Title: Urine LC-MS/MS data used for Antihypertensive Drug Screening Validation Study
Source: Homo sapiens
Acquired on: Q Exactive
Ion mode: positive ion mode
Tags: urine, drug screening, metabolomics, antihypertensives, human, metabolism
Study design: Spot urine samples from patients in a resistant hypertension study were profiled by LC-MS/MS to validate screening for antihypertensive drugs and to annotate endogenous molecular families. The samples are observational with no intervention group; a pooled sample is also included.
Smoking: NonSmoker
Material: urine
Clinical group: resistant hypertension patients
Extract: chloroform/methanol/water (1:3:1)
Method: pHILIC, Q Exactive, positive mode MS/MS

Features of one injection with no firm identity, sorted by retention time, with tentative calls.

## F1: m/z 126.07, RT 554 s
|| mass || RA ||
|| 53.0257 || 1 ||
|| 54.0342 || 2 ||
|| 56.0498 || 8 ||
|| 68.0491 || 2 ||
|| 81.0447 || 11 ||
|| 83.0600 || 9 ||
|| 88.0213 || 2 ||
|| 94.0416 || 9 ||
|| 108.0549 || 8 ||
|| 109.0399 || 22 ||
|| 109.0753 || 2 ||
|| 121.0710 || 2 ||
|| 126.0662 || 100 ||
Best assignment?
No annotation.

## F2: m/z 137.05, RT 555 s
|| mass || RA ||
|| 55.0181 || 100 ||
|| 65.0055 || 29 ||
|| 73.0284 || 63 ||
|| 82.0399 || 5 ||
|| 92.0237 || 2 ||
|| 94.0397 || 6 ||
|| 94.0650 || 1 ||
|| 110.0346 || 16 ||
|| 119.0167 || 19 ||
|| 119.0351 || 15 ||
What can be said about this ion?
Not annotated.

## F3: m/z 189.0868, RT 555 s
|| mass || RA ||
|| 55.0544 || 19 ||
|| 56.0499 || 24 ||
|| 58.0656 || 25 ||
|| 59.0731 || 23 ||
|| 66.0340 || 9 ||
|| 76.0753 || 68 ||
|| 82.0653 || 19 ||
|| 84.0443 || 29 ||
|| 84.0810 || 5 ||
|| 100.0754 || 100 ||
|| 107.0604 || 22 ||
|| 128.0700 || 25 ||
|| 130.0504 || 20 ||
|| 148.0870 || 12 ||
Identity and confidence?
Small ions: 130.0504 C5H8NO3+, 100.0754 C5H10NO+, 84.0810 C5H10N+, 84.0443 C4H6NO+, 82.0653 C5H8N+, 76.0753 C3H10NO+, 66.0340 C4H4N+, 58.0656 C3H8N+, 56.0499 C3H6N+, 55.0544 C4H7+. Commonly read as 84.0443 (glutamate or glutamine fragment), though other structures fit.
